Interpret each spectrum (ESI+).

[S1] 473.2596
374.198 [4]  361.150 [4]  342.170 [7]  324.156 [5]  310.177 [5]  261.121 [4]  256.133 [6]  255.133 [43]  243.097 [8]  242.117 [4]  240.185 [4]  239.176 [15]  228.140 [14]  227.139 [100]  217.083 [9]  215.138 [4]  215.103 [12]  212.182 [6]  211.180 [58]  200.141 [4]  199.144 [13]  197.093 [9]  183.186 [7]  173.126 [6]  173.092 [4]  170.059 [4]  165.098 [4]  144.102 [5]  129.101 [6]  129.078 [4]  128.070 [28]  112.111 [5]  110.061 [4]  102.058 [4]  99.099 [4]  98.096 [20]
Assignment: Low-mass fragments fit 128.070 C6H10NO2+, 98.096 C6H12N+. No formula scored well. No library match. Observed at 2.9 min.

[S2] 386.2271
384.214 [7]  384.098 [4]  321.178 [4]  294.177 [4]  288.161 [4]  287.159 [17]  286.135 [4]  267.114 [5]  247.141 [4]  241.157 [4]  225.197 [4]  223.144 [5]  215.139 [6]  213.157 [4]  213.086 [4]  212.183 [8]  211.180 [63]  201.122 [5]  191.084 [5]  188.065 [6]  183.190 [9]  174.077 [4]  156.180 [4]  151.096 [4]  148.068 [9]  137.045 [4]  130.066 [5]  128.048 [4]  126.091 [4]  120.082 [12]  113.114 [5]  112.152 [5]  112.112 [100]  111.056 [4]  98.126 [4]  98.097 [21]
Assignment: Low-mass fragments fit 112.112 C7H14N+, 98.097 C6H12N+. No formula scored well. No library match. Observed at 2.9 min.

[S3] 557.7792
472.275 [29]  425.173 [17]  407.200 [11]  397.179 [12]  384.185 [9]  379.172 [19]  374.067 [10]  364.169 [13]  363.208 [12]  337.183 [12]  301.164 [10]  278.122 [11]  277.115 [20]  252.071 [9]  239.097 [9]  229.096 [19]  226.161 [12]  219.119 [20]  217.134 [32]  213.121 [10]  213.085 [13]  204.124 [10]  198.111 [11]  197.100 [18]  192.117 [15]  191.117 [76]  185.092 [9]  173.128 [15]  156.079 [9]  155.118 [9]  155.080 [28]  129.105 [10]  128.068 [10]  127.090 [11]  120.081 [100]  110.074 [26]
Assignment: Low-mass fragments fit 173.128 C8H17N2O2+, 155.118 C8H15N2O+, 120.081 C8H10N+. Often a marker: 120.081 (phenylalanine immonium); isomers are possible. No formula scored well. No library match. Observed at 3.1 min.

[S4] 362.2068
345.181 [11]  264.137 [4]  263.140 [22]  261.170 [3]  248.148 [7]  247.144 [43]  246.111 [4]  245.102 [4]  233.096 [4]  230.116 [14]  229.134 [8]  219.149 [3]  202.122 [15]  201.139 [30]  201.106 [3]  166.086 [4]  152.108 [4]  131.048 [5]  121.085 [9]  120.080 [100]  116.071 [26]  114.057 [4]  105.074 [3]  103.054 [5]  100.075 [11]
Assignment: [M+H]+ of C19H27N3O4; a weak lead is Val-Phe-Pro, CC(C)C(N)C(=O)NC(Cc1ccccc1)C(=O)N1CCCC1C(=O)O or something close to it. Likely class: Carboxylic acids and derivatives. Observed at 3.0 min.
Possible structures for C19H27N3O4 [M+H]+ (probability): Val-Phe-Pro, CC(C)C(N)C(=O)NC(Cc1ccccc1)C(=O)N1CCCC1C(=O)O (0.07); Phe-Val-Pro, CC(C)C(NC(=O)C(N)Cc1ccccc1)C(=O)N1CCCC1C(=O)O (0.05); other (0.88)
Assigned peaks: 345.181: C19H25N2O4+ (NH3 lost); 264.137: C18H18NO+ (CH10N2O3 lost); 247.144: C14H19N2O2+; 229.134: C14H17N2O+; 202.122: C13H16NO+; 201.139: C13H17N2+; 131.048: C9H7O+; 120.080: C8H10N+; 116.071: C5H10NO2+; 103.054: C8H7+; 100.075: C5H10NO+

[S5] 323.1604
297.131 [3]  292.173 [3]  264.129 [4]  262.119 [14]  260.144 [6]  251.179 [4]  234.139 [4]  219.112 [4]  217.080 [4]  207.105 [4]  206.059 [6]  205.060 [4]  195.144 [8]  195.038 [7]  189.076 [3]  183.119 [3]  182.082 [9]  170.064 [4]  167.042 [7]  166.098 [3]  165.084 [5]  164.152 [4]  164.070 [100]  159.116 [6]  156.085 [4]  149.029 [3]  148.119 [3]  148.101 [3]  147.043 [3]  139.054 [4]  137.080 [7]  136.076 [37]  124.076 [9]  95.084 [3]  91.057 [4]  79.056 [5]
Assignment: Ion formula probably C16H23N2O5+. Observed at 3.2 min.
Assigned peaks: 262.119: C15H18O4+•; 219.112: C12H15N2O2+; 206.059: C14H8NO+; 205.060: C10H9N2O3+; 164.070: C9H10NO2+; 159.116: C12H15+; 139.054: C11H7+; 136.076: C8H10NO+

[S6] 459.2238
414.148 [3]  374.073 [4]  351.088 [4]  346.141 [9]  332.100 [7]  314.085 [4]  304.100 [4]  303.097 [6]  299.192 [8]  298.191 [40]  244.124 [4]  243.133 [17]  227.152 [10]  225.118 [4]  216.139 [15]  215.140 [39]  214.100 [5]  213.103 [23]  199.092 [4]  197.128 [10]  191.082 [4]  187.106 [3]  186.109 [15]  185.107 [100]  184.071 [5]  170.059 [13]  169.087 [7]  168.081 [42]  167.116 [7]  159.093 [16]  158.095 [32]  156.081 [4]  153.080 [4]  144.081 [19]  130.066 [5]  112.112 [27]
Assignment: Ion formula probably C23H31N4O6+. Observed at 3.4 min.
Assigned peaks: 303.097: C15H15N2O5+; 298.191: C18H24N3O+; 243.133: C11H19N2O4+; 199.092: C5H15N2O6+; 197.128: C10H17N2O2+; 191.082: C10H11N2O2+; 185.107: C12H13N2+; 184.071: C7H10N3O3+; 170.059: C11H8NO+; 158.095: C11H12N+; 144.081: C10H10N+; 130.066: C9H8N+; 112.112: C7H14N+

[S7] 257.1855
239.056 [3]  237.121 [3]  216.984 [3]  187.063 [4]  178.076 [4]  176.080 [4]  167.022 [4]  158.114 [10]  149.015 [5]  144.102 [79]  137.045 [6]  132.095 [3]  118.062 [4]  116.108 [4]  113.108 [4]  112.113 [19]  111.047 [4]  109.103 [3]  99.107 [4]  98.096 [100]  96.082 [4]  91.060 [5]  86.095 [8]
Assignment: C13H25N2O3+; most likely C13H24N2O3 as [M+H]+. No structure assigned. Likely class: Carboxylic acids and derivatives. Observed at 3.1 min.
Assigned peaks: 144.102: C7H14NO2+; 98.096: C6H12N+; 86.095: C5H12N+

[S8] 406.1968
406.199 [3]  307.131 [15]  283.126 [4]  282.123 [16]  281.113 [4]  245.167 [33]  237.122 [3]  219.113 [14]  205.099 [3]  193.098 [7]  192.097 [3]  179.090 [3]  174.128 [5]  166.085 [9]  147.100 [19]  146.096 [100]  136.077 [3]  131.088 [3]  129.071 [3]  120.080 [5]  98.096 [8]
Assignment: Ion formula probably C20H28N3O6+. Observed at 3.2 min.
Assigned peaks: 406.199: C20H28N3O6+ (precursor); 307.131: C18H17N3O2+•; 219.113: C12H15N2O2+; 174.128: C12H16N+; 166.085: C9H12NO2+; 146.096: C10H12N+; 120.080: C8H10N+; 98.096: C6H12N+

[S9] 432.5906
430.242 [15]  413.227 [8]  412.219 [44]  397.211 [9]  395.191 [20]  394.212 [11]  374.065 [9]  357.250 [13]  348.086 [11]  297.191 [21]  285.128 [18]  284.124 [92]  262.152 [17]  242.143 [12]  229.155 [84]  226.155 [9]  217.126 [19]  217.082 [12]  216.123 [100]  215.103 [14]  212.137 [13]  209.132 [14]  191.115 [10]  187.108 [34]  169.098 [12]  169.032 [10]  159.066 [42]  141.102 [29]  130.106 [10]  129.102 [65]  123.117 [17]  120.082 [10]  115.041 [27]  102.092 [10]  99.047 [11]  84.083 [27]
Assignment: Low-mass fragments fit 159.066 C8H7N4+, 141.102 C7H13N2O+, 129.102 C6H13N2O+, 123.117 C9H15+, 102.092 C5H12NO+. No formula scored well. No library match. Observed at 3.4 min.

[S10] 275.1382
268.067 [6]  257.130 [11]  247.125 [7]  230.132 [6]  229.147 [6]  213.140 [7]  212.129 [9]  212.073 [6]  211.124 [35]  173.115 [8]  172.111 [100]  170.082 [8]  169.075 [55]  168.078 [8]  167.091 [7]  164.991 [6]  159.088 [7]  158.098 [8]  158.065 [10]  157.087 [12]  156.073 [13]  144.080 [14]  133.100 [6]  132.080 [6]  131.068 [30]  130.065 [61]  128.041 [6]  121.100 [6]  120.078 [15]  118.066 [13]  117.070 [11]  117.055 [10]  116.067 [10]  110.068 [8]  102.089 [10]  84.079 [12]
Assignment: C15H19N2O3+; most likely C15H18N2O3 as [M+H]+. No structure assigned. A better scan would help confirm this. Observed at 2.9 min.
Assigned peaks: 172.111: C12H14N+; 170.082: C8H12NO3+; 169.075: C11H9N2+; 144.080: C10H10N+; 132.080: C9H10N+; 130.065: C9H8N+; 121.100: C9H13+; 117.070: C9H9+; 117.055: C5H9O3+

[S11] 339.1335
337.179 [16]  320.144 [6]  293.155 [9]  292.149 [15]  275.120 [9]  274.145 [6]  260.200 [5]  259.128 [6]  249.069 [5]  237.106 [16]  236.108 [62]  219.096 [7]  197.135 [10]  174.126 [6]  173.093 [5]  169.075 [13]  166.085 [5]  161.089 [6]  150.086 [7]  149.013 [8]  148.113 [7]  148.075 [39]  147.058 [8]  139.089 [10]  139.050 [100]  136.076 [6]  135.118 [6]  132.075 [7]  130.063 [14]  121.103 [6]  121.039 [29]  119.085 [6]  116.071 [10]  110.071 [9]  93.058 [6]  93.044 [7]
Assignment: Ion formula probably C19H19N2O4+. Observed at 3.0 min.
Assigned peaks: 166.085: C9H12NO2+; 148.075: C9H10NO+; 139.050: C6H7N2O2+; 136.076: C8H10NO+; 121.039: C6H5N2O+; 119.085: C9H11+; 116.071: C5H10NO2+; 93.044: C5H5N2+

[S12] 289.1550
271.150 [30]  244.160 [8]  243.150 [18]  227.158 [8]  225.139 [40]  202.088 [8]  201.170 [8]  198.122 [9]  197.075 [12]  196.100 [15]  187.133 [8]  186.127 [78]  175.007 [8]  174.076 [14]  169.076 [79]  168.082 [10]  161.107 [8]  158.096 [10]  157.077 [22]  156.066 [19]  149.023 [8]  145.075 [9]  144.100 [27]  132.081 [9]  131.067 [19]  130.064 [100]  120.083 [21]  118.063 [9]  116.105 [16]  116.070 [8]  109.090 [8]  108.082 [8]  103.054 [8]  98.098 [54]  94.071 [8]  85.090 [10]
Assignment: C16H21N2O3+; most likely C16H20N2O3 as [M+H]+. No structure assigned. A better scan would help confirm this. Observed at 3.4 min.
Possible structures for C16H20N2O3 [M+H]+ (probability): 2-[(2-indol-1-ylacetyl)amino]-4-methylpentanoic acid, CC(C)CC(NC(=O)Cn1ccc2ccccc21)C(=O)O (0.13); Indole-3-acetyl-L-leucine, CC(C)CC(NC(=O)Cc1c[nH]c2ccccc12)C(=O)O (0.04); 2-(3-indol-1-ylpropanoylamino)-3-methylbutanoic acid, CC(C)C(NC(=O)CCn1ccc2ccccc21)C(=O)O (0.03); N-(2-methylbutanoyl)-tryptophan, CCC(C)C(=O)NC(Cc1c[nH]c2ccccc12)C(=O)O (0.03); other (0.77)
Assigned peaks: 225.139: C15H17N2+ (CH2O2 + H2O lost); 186.127: C13H16N+; 169.076: C11H9N2+; 161.107: C10H13N2+; 158.096: C11H12N+; 157.077: C10H9N2+; 156.066: C7H10NO3+; 149.023: C8H5O3+; 145.075: C9H9N2+; 132.081: C9H10N+; 130.064: C9H8N+; 116.070: C5H10NO2+; 103.054: C8H7+

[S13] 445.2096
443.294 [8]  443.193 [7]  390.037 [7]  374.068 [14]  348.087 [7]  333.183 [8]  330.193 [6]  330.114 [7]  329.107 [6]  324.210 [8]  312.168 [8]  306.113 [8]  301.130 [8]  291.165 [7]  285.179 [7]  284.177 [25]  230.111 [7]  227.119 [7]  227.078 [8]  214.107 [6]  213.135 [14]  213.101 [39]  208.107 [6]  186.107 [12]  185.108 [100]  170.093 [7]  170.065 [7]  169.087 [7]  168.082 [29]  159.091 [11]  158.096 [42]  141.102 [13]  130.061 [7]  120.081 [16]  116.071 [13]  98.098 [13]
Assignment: Ion formula probably C25H30N2NaO4+. This ion alone may not settle the call. Observed at 3.1 min.
Assigned peaks: 333.183: C23H25O2+; 301.130: C18H18N2NaO+; 284.177: C19H24O2+•; 227.078: C11H12N2NaO2+; 213.101: C13H13N2O+; 185.108: C12H13N2+; 170.093: C10H13NNa+; 159.091: C10H11N2+; 158.096: C11H12N+; 141.102: C7H13N2O+; 120.081: C8H10N+; 116.071: C5H10NO2+

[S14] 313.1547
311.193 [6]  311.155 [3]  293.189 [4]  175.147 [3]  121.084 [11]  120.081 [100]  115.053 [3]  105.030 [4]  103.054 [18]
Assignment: [M+H]+ of C18H20N2O3; probably Phe-Phe, NC(Cc1ccccc1)C(=O)NC(Cc1ccccc1)C(=O)O or a near isomer. Likely class: Carboxylic acids and derivatives. A better scan would help confirm this. Observed at 3.1 min.
Possible structures for C18H20N2O3 [M+H]+ (probability): Phe-Phe, NC(Cc1ccccc1)C(=O)NC(Cc1ccccc1)C(=O)O (0.75); other (0.25)
Assigned peaks: 120.081: C8H10N+; 103.054: C8H7+

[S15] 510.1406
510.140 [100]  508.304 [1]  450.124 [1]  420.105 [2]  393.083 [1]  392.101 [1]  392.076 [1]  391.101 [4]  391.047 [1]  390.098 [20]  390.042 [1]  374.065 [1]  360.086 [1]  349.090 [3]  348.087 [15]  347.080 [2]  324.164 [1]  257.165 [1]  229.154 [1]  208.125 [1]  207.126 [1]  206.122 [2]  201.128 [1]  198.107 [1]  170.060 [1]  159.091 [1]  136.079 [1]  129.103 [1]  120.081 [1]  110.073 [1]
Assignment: C26H24NO10+; most likely C26H23NO10 as [M+H]+. No structure assigned. Observed at 3.4 min.

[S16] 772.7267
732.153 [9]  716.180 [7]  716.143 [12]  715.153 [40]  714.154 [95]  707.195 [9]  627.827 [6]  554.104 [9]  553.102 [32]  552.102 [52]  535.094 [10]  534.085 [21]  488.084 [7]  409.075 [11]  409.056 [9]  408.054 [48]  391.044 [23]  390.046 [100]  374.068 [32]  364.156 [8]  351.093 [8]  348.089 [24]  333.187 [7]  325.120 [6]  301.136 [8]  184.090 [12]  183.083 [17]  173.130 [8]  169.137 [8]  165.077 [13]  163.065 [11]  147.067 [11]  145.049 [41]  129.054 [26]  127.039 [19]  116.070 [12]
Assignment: Low-mass fragments fit 129.054 C6H9O3+, 127.039 C6H7O3+, 116.070 C5H10NO2+. No formula scored well. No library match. Observed at 3.3 min.

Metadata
Sample origin: Mus musculus
Instrument: impact
This injection: extract: methanol-water (1:1); material: caecum tissue; method: C18 RP-UHPLC, Bruker Maxis Impact, positive ESI; health: healthy
Title: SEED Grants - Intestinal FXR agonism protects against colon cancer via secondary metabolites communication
Tags: SEED Grants, Mouse, GNPS, Metabolomics
